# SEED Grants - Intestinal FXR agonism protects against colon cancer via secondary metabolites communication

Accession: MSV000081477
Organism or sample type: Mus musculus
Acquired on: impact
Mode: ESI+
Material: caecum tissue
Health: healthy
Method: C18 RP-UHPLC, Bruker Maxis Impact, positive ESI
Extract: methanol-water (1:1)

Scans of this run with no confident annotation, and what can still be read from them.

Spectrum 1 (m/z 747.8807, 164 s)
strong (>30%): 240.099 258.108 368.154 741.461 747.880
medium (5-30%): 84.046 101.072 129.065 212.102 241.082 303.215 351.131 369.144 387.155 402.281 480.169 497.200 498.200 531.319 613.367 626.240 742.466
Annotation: Low-mass fragments fit 101.072 C4H9N2O+, 84.046 C4H6NO+. No confident formula. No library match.

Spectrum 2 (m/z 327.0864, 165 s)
strong (>30%): 182.050 [C6H8N5S+] 208.028 [C7H6N5OS+]
medium (5-30%): 93.044 [C5H5N2+] 103.056 [C5H11S+] 110.072 [C5H8N3+] 117.069 120.081 [C8H10N+] 121.036 129.101 134.046 139.049 [C6H7N2O2+] 145.062 [C5H9N2O3+] 147.116 152.030 156.076 [C6H10N3O2+] 165.023 [C6H5N4S+] 181.097 [C9H13N2O2+] 183.055 188.075 [C8H14NO2S+] 201.120 202.053 [C8H12NO3S+] 209.032
Annotation: Tentatively CSc1nc(NC(=O)NC(C(=O)O)C(C)O)c2[nH]cnc2n1 (C11H14N6O4S, [M+H]+).
Candidates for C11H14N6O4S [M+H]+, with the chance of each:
CSc1nc(NC(=O)NC(C(=O)O)C(C)O)c2[nH]cnc2n1 69%
none of these 31%

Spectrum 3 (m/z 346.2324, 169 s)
strong (>30%): 120.080 [C8H10N+] 187.143 [C9H19N2O2+]
medium (5-30%): 84.048 86.097 [C5H12N+] 87.049 103.055 [C8H7+] 114.066 [C4H8N3O+] 124.112 [C8H14N+] 130.087 [C6H12NO2+] 142.124 [C8H16NO+] 143.119 147.113 [C6H15N2O2+] 157.097 [C7H13N2O2+] 159.091 [C10H11N2+] 159.137 [C9H19O2+] 160.105 184.004 189.105 197.116 [C11H17O3+] 199.075 201.130 284.052
Annotation: C16H32N3O5+; most likely C16H31N3O5 as [M+H]+. No structure assigned. Class: Polypeptides. A better scan would help confirm this.
Candidates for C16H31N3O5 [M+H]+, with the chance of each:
Thr-Ile-Leu, CCC(C)C(NC(=O)C(N)C(C)O)C(=O)NC(CC(C)C)C(=O)O 9%
Thr-Ile-Ile, CCC(C)C(NC(=O)C(NC(=O)C(N)C(C)O)C(C)CC)C(=O)O 7%
Thr-Leu-Ile, CCC(C)C(NC(=O)C(CC(C)C)NC(=O)C(N)C(C)O)C(=O)O 5%
Thr-Leu-Leu, CC(C)CC(NC(=O)C(CC(C)C)NC(=O)C(N)C(C)O)C(=O)O 4%
none of these 75%

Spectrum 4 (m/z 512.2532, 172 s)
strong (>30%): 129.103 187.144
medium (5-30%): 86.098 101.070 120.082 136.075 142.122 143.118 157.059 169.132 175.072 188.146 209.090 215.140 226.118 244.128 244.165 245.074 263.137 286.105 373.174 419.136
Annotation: Low-mass fragments fit 101.070 C4H9N2O+, 86.098 C5H12N+. No confident formula. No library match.

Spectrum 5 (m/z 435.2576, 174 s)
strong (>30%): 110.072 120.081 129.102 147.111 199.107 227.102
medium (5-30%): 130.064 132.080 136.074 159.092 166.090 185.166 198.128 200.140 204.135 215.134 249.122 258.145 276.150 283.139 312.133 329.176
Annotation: Low-mass fragments fit 147.111 C6H15N2O2+. No confident formula. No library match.

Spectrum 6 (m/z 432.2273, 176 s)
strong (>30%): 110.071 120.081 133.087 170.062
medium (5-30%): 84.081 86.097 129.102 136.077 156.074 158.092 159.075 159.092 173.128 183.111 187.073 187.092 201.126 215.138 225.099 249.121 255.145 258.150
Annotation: Low-mass fragments fit 86.097 C5H12N+, 84.081 C5H10N+. Possible markers: 86.097 (leucine or isoleucine immonium), 84.081 (lysine or pipecolate immonium). No confident formula. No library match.

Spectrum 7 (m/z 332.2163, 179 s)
strong (>30%): 173.128 [C8H17N2O2+]
medium (5-30%): 86.098 [C5H12N+] 87.052 120.082 [C8H10N+] 128.107 [C7H14NO+] 129.103 [C6H13N2O+] 130.087 [C6H12NO2+] 136.077 149.061 [C9H9O2+] 154.066 [C11H8N+] 160.049 [C8H6N3O+] 160.095 [C7H14NO3+] 168.073 173.064 175.074 [C11H11O2+] 181.096 [C9H13N2O2+] 183.077 197.135 239.109 275.094 288.126 315.126
Annotation: Tentative composition C15H30N3O5+. A better scan would help confirm this.
Candidates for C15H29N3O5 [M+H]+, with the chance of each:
Ser-Ile-Ile, CCC(C)C(NC(=O)C(NC(=O)C(N)CO)C(C)CC)C(=O)O 12%
Ser-Leu-Leu, CC(C)CC(NC(=O)C(CC(C)C)NC(=O)C(N)CO)C(=O)O 12%
Ser-Ile-Leu, CCC(C)C(NC(=O)C(N)CO)C(=O)NC(CC(C)C)C(=O)O 8%
Thr-Val-Ile, CCC(C)C(NC(=O)C(NC(=O)C(N)C(C)O)C(C)C)C(=O)O 5%
Thr-Val-Leu, CC(C)CC(NC(=O)C(NC(=O)C(N)C(C)O)C(C)C)C(=O)O 4%
none of these 59%

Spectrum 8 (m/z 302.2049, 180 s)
strong (>30%): 86.097 [C5H12N+] 143.117 [C7H15N2O+]
medium (5-30%): 87.100 95.051 110.070 [C5H8N3+] 120.080 [C8H10N+] 129.102 [C6H13N2O+] 132.078 144.118 145.048 [C6H9O4+] 159.090 [C10H11N2+] 169.074 185.164 [C10H21N2O+] 187.106 [C8H15N2O3+] 188.071 203.090 227.102 237.104 239.176 [C13H23N2O2+] 250.189 257.191 286.112
Annotation: C14H28N3O4+; most likely C14H27N3O4 as [M+H]+. No structure assigned. A better scan would help confirm this.
Candidates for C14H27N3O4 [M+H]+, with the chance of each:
Gly-Ile-Ile, CCC(C)C(NC(=O)C(NC(=O)CN)C(C)CC)C(=O)O 15%
Val-Ala-Ile, CCC(C)C(NC(=O)C(C)NC(=O)C(N)C(C)C)C(=O)O 9%
Gly-Leu-Ile, CCC(C)C(NC(=O)C(CC(C)C)NC(=O)CN)C(=O)O 8%
Gly-Ile-Leu, CCC(C)C(NC(=O)CN)C(=O)NC(CC(C)C)C(=O)O 5%
Ala-Val-Ile, CCC(C)C(NC(=O)C(NC(=O)C(C)N)C(C)C)C(=O)O 4%
none of these 59%

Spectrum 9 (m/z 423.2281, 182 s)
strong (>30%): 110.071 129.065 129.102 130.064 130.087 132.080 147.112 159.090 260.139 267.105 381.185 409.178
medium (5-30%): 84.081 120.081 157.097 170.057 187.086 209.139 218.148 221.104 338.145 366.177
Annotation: Neutral losses: C3H6 to 381.185. Low-mass fragments fit 84.081 C5H10N+. Possible markers: 84.081 (lysine or pipecolate immonium). Candidate ion formulas, none certain: C22H35N2O4S+ (95% of fragment height). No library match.

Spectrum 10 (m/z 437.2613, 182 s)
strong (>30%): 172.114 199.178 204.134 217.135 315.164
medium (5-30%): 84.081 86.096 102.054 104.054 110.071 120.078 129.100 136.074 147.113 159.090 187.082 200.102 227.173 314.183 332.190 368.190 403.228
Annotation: Low-mass fragments fit 102.054 C4H8NO2+, 86.096 C5H12N+, 84.081 C5H10N+. Possible markers: 86.096 (leucine or isoleucine immonium). No confident formula. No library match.

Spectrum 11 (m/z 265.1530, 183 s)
strong (>30%): 120.080 [C8H10N+]
medium (5-30%): 102.095 103.054 [C8H7+] 107.048 [C7H7O+] 116.021 121.084 129.140 [C7H17N2+] 131.047 [C4H7N2O3+] 145.048 148.084 153.036 166.086 [C9H12NO2+] 167.089 168.056 180.055 181.062 [C8H9N2O3+] 199.076 201.137 [C13H17N2+] 202.101 203.032 225.091 227.070
Annotation: C14H21N2O3+; most likely C14H20N2O3 as [M+H]+. No structure assigned. Class: Carboxylic acids and derivatives.

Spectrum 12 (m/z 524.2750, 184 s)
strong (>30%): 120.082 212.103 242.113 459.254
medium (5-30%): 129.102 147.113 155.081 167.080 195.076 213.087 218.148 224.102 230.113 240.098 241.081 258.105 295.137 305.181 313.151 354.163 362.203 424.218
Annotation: No confident formula. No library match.

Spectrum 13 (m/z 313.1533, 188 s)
strong (>30%): 120.081 [C8H10N+]
medium (5-30%): 103.055 [C8H7+] 121.082
weak (<5%): 110.071 139.048 149.060 [C9H9O2+]
Annotation: [M+H]+ of C18H20N2O3; a weak lead is Phe-Phe, NC(Cc1ccccc1)C(=O)NC(Cc1ccccc1)C(=O)O or something close to it. Class: Carboxylic acids and derivatives.
Candidates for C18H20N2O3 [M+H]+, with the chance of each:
Phe-Phe, NC(Cc1ccccc1)C(=O)NC(Cc1ccccc1)C(=O)O 57%
none of these 43%

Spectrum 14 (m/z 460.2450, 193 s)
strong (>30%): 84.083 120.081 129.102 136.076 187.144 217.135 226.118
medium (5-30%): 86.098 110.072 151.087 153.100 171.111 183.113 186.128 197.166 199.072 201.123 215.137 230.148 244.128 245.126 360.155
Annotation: No confident formula. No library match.

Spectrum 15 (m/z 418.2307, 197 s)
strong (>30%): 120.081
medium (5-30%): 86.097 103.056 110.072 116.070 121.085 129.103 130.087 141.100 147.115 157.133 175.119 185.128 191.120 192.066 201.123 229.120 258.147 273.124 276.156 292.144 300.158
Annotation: Low-mass fragments fit 116.070 C5H10NO2+, 86.097 C5H12N+. Candidate ion formulas, none certain: C22H32N3O5+ (95% of fragment height). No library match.

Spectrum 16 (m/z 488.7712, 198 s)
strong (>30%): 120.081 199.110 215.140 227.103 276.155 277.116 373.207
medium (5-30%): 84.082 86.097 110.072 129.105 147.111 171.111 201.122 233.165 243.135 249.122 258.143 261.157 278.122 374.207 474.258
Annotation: Low-mass fragments fit 147.111 C6H15N2O2+, 86.097 C5H12N+, 84.082 C5H10N+. Possible markers: 86.097 (leucine or isoleucine immonium). No confident formula. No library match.

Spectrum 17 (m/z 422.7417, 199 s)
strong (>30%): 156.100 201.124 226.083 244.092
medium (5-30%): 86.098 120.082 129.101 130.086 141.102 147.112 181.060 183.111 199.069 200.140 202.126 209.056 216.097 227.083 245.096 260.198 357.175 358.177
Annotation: Low-mass fragments fit 86.098 C5H12N+. Possible markers: 86.098 (leucine or isoleucine immonium). No confident formula. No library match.

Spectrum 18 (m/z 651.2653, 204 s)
strong (>30%): 303.132 321.144
medium (5-30%): 120.083 136.076 [C8H10NO+] 140.070 [C7H10NO2+] 217.088 261.124 304.133 319.129 322.149
weak (<5%): 129.104 147.111 148.074 157.133 173.130 [C13H17+] 201.122 [C9H17N2O3+] 219.080 [C16H11O+] 285.123 287.136 323.151 449.188 589.266
Annotation: Tentative composition C33H39N4O10+.

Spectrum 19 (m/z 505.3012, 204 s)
strong (>30%): 136.076 [C8H10NO+] 229.154 [C11H21N2O3+]
medium (5-30%): 86.096 [C5H12N+] 110.070 [C5H8N3+] 120.081 [C8H10N+] 129.101 [C6H13N2O+] 143.117 [C7H15N2O+] 147.113 [C6H15N2O2+] 159.093 [C10H11N2+] 183.150 [C10H19N2O+] 187.109 199.104 [C4H15N4O5+] 201.122 [C9H17N2O3+] 215.139 [C10H19N2O3+] 229.124 [C15H17O2+] 230.159 249.161
weak (<5%): 132.082 175.118 199.182 231.112 [C13H15N2O2+] 363.146
Annotation: [M+H]+ of C26H40N4O6; a weak lead is CCC(C)C(NC(=O)C1CCCN1C(=O)C(NC(=O)C(N)Cc1ccc(O)cc1)C(C)CC)C(=O)O or something close to it. A better scan would help confirm this.
Candidates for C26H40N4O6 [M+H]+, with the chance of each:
CCC(C)C(NC(=O)C1CCCN1C(=O)C(NC(=O)C(N)Cc1ccc(O)cc1)C(C)CC)C(=O)O 34%
CCC(C)C(NC(=O)C1CCCN1C(=O)C(CC(C)C)NC(=O)C(N)Cc1ccc(O)cc1)C(=O)O (in silico) 3%
none of these 63%

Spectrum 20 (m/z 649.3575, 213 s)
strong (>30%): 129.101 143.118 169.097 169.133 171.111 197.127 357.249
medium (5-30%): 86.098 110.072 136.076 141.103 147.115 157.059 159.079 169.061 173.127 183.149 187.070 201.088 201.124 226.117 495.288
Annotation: Low-mass fragments fit 86.098 C5H12N+. Possible markers: 86.098 (leucine or isoleucine immonium). No confident formula. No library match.

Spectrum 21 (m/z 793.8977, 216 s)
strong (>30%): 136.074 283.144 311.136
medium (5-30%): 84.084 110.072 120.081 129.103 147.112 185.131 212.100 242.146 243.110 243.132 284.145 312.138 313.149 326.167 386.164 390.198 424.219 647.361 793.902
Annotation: Low-mass fragments fit 129.103 C6H13N2O+. No confident formula. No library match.

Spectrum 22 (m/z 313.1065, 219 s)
strong (>30%): 207.078 [C15H11O+] 221.096 [C16H13O+] 225.090 [C15H13O2+] 249.089 [C17H13O2+] 267.100 [C17H15O3+] 277.086 [C18H13O3+] 295.096 [C18H15O4+]
medium (5-30%): 107.049 [C7H7O+] 120.082 173.060 [C11H9O2+] 179.082 197.096 [C14H13O+] 210.068 211.072 222.099 226.093 231.079 [C17H11O+] 239.107 [C16H15O2+] 250.093 253.085 [C16H13O3+] 268.104 296.099
Annotation: C18H17O5+; most likely C18H16O5 as [M+H]+. No structure assigned.
